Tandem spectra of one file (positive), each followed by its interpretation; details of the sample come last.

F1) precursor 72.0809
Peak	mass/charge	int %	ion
1	54.0343	2
2	55.0183	4
3	55.0547	25	C4H7+ (NH3 lost)
4	56.0499	15	C3H6N+ (CH4 lost)
5	57.0577	9
6	70.0652	1
7	72.0810	100	C4H10N+ (precursor)
Ion C4H10N+, likely [M+H]+ of C4H9N; structure open. (p = 0.91). Eluted at 452 s.
Chance of each structure for C4H9N [M+H]+: 0.26 Pyrrolidine, C1CCNC1; 0.08 3-Buten-1-amine, C=CCCN; 0.03 cyclopropyl(methanidyl)azanium, [CH2-][NH2+]C1CC1; 0.63 not listed

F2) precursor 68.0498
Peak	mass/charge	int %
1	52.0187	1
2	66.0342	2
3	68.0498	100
Ion C4H6N+, likely [M+H]+ of C4H5N; structure open. Eluted at 453 s.

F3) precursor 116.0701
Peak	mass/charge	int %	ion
1	56.0499	5	C3H6N+ (C2H4O2 lost)
2	58.0655	5	C3H8N+ (C2H2O2 lost)
3	59.0370	10
4	59.0608	5
5	60.0448	4	C2H6NO+ (C3H4O lost)
6	70.0654	100	C4H8N+ pyrrolinium (proline/pyrrolidine immonium)
7	71.0687	6
8	72.0810	34	C4H10N+ (CO2 lost)
9	73.0762	8
10	74.0966	4
11	75.0555	6
12	77.0136	7
13	98.0964	5
14	116.0707	11	C5H10NO2+ (precursor)
[M+H]+ of C5H9NO2, probably Proline, O=C(O)C1CCCN1. Class: Carboxylic acids and derivatives. (p = 0.71). Eluted at 454 s.
Chance of each structure for C5H9NO2 [M+H]+: 0.71 Proline, O=C(O)C1CCCN1; 0.05 2-(prop-1-enylamino)acetic acid, CC=CNCC(=O)O; 0.24 not listed

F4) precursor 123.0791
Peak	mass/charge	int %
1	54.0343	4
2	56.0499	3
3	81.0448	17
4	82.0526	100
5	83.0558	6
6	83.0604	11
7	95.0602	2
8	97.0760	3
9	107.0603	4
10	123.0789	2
Small ions: 83.0604 C4H7N2+, 81.0448 C4H5N2+. Formula: undetermined. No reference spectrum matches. Eluted at 459 s.

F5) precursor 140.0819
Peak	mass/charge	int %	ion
1	58.0291	15	C2H4NO+ (C4H6N2 lost)
2	72.9373	8
3	95.0603	12	C5H7N2+ (CH3NO lost)
4	97.0760	12	C5H9N2+ (HNCO lost)
5	98.0712	100	C4H8N3+ (C2H2O lost)
6	99.0552	16	C4H7N2O+ (C2H3N lost)
7	100.0505	9	C3H6N3O+ (C3H4 lost)
8	113.9637	20
9	116.9719	44
10	118.9674	11
11	122.0713	55	C6H8N3+ (H2O lost)
12	123.0917	10
13	131.9743	11
14	140.0819	39	C6H10N3O+ (precursor)
Ion C6H10N3O+, likely [M+H]+ of C6H9N3O; structure open. (p = 0.84). Eluted at 461 s.

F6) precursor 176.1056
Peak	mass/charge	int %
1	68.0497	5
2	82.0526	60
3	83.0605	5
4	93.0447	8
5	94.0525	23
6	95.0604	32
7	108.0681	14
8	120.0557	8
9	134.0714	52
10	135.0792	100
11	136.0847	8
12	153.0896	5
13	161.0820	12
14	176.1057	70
Tentative composition C11H14NO+. This scan alone may not settle the call. Eluted at 461 s.

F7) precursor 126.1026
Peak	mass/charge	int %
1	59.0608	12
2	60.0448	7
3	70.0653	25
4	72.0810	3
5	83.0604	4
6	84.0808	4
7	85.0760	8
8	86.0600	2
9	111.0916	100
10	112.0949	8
The ion is C6H12N3+. Eluted at 462 s.

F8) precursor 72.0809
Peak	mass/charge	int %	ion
1	54.0343	2
2	55.0182	4
3	55.0547	24	C4H7+ (NH3 lost)
4	56.0499	13	C3H6N+ (CH4 lost)
5	57.0577	8
6	70.0652	1
7	72.0810	100	C4H10N+ (precursor)
Ion C4H10N+, likely [M+H]+ of C4H9N; structure open. (p = 0.91). Eluted at 462 s.
Chance of each structure for C4H9N [M+H]+: 0.43 Pyrrolidine, C1CCNC1; 0.08 3-Buten-1-amine, C=CCCN; 0.03 cyclopropyl(methanidyl)azanium, [CH2-][NH2+]C1CC1; 0.46 not listed

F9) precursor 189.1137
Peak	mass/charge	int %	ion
1	67.0294	46	C3H3N2+ (C7H10N2 lost)
2	80.0496	27	C5H6N+ (C5H7N3 lost)
3	106.9045	18
4	107.0603	40	C6H7N2+ (C4H6N2 lost)
5	108.0558	15	C5H6N3+ (C5H7N lost)
6	108.9042	19
7	124.0871	21	C6H10N3+ (C4H3N lost)
8	148.0868	46	C8H10N3+ (C2H3N lost)
9	148.9959	12
10	149.0820	100	C7H9N4+ (C3H4 lost)
11	149.9307	10
12	165.0082	10
13	167.0065	30
14	189.1135	31	C10H13N4+ (precursor)
Tentative composition C10H13N4+. (p = 0.69). Eluted at 463 s.

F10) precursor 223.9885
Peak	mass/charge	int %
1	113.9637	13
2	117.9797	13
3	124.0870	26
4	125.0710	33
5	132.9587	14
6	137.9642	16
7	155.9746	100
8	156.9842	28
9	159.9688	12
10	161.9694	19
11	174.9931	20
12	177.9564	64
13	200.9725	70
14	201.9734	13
Reads as inorganic or metal-containing ion. (p = 0.80). Eluted at 465 s.

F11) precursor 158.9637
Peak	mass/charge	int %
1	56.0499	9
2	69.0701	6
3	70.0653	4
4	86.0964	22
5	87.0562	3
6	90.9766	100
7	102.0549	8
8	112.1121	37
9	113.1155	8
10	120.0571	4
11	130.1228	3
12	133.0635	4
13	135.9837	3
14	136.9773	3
Likely iron adduct ion: FeC6H3N2+. This scan alone may not settle the call. (p = 0.92). Eluted at 466 s.

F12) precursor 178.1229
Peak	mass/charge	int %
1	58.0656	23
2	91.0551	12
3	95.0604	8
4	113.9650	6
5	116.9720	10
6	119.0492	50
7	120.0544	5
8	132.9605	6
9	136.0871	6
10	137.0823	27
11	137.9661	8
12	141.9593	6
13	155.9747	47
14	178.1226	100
Ion C11H16NO+, likely [M]+ of C11H16NO; structure open. Eluted at 466 s.

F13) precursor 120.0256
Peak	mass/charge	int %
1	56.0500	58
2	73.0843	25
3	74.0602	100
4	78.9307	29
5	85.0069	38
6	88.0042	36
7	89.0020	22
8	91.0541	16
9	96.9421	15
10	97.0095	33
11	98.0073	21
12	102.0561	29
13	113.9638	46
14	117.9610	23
Reads as inorganic or metal-containing ion. This scan alone may not settle the call. (p = 0.78). Eluted at 468 s.

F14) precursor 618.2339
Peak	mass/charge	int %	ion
1	148.0040	100
2	359.2414	3
3	377.2516	3
4	395.2556	26
5	396.2588	7
6	441.3414	4
7	484.2488	14
8	485.2524	5
9	502.2595	15
10	503.2637	5
11	520.2709	22	C26H43NNaO6S+ (H2O4S lost)
12	521.2733	6
13	538.2906	4
[M+Na]+ of C26H45NO10S2; a weak lead is 3-Sulfocholyltaurine, CC(CCC(=O)NCCS(=O)(=O)O)C1CCC2C3C(O)CC4CC(OS(=O)(=O)O)CCC4(C)C3CC(O)C12C or something close to it. Class: Steroids and steroid derivatives. (p = 0.52). Eluted at 468 s.
Chance of each structure for C26H45NO10S2 [M+Na]+: 0.14 3-Sulfocholyltaurine, CC(CCC(=O)NCCS(=O)(=O)O)C1CCC2C3C(O)CC4CC(OS(=O)(=O)O)CCC4(C)C3CC(O)C12C; 0.09 CC(CCC(=O)NCCS(=O)(=O)O)C1CCC2C3C(OS(=O)(=O)O)CC4CC(O)CCC4(C)C3CC(O)C12C; 0.07 CC(CCC(=O)NCCS(=O)(=O)O)C1CCC2C3C(OS(=O)(=O)O)C(O)C4CC(O)CCC4(C)C3CCC12C; 0.70 not listed

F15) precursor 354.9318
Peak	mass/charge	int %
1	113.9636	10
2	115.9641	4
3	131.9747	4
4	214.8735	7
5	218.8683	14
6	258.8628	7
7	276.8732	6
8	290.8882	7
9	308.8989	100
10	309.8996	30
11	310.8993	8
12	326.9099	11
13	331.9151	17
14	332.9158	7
Reads as inorganic or metal-containing ion. (p = 0.80). Eluted at 468 s.

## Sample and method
Species: Mus musculus
Mass spectrometer: Q-Exactive
Preparation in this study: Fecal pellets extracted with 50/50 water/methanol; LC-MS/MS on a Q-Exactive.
Dose: 8 weeks
Genotype: LDLR knockout
Medium: high-fat diet
Material: feces
Extract: 50/50 water/methanol
Setting: On counter
Cage: 4
Latitude and longitude as deposited: 32.84 N, 117.26 W
Treatment: room air control
Time: collection 6
Dataset: Mouse Fecal Metabolites
